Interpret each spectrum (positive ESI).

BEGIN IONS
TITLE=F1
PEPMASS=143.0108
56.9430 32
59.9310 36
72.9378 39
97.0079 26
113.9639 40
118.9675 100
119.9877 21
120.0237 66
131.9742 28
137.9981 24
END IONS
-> Unassigned. The spectrum may be mixed. RT 11.8 min. CE 50.

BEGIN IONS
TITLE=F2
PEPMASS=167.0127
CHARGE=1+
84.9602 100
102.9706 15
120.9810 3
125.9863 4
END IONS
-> Reads as calcium adduct ion (CaC5H7N2O2+). RT 11.8 min. CE 50.

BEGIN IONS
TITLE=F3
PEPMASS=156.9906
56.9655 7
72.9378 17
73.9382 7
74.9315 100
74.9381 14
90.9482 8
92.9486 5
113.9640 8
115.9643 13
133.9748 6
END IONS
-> Reads as inorganic or metal-containing ion. The spectrum may be mixed. RT 11.8 min. CE 50.

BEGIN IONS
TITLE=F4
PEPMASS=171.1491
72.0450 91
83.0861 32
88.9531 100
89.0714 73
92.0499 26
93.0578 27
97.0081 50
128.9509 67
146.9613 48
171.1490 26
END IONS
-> Best ion formula, uncertain: C9H19N2O+. Some main peaks are unassigned, so the spectrum may be mixed. The spectrum may be mixed. RT 11.8 min. CE 50.

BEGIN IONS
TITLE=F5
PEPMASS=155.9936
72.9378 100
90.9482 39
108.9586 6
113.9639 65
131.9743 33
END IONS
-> Reads as inorganic or metal-containing ion. RT 11.8 min. CE 50.

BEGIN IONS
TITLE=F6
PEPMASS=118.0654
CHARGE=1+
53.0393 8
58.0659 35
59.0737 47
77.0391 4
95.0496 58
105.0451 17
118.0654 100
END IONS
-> Ion formula C8H8N+; adduct and structure open. The spectrum may be mixed. RT 11.8 min. CE 50.

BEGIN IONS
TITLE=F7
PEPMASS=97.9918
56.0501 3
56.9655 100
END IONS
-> Reads as inorganic or metal-containing ion. A better scan would help confirm this. RT 11.8 min. CE 50.

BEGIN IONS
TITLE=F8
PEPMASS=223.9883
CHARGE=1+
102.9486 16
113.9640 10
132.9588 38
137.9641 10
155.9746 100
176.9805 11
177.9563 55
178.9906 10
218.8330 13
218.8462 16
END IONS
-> Reads as inorganic or metal-containing ion. RT 11.8 min. CE 50.

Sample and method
MS platform: Thermo Q Exactive HF hybrid Orbitrap
Run type: pooled QC
This injection: material: Phytoplankton
Project: Kīlauea lava fuels phytoplankton bloom in the North Pacific Ocean - study of particulate metabolites
Repository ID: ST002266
